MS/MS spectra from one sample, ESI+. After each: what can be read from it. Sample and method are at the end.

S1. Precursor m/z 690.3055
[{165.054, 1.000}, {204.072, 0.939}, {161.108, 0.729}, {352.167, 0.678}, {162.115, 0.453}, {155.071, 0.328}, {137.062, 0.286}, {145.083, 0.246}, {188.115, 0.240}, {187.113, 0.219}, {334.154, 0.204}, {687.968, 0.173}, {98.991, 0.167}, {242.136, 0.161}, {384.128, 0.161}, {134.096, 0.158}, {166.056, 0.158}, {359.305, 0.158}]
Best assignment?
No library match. No confident formula. Observed at 468 s.

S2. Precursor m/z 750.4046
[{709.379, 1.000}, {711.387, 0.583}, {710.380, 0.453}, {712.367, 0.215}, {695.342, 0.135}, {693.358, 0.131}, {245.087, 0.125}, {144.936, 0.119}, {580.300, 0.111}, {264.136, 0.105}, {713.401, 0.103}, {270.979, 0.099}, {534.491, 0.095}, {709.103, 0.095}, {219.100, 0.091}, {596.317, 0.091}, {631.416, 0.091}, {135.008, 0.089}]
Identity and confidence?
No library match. Formula candidates: C39H60NO13+, score 0.20. Observed at 542 s.

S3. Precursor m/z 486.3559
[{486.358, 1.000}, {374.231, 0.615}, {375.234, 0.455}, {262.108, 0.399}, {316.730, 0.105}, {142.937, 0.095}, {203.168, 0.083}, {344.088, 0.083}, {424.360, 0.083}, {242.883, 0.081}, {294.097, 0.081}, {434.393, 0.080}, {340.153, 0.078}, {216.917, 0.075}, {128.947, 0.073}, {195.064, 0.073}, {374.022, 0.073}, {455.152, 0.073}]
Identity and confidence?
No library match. Formula candidates: C30H48NO4+, score 0.12. Observed at 492 s.

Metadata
Acquired on: maXis
Method: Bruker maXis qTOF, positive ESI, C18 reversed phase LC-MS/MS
Material: natural product library compound MLS001141300
Run type: standard
Project: NIH Natural Products Library
